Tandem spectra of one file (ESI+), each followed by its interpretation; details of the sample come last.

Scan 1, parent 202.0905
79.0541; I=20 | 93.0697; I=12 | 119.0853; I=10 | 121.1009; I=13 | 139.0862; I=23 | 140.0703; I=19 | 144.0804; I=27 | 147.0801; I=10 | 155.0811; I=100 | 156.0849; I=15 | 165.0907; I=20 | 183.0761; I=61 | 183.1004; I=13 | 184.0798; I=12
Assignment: Tentative composition C8H13N2O4+. The selected precursor is its M+1 isotope peak. (p = 0.85). RT 44 s.

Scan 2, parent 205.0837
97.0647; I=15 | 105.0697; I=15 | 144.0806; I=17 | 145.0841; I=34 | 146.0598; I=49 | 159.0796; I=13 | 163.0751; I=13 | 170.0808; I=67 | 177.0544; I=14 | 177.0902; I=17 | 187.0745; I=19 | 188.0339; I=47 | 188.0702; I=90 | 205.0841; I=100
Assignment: Tentative composition C10H14NaO3+. The call may need more than this one scan. Some main peaks are unassigned, so the spectrum may be mixed. RT 44 s.

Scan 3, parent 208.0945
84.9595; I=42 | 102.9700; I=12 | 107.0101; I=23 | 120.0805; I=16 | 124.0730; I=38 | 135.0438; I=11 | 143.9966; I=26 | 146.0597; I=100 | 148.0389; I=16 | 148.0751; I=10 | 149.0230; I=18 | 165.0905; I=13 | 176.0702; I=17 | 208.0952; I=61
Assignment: Tentative composition C9H15NNaO3+. Another ion of the same compound would help confirm this. RT 44 s.

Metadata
Species: Alternaria
MS platform: Q Exactive
Sample: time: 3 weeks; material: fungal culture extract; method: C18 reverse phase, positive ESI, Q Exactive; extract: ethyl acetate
Project: Chemical and Genetic Fungal Diversity
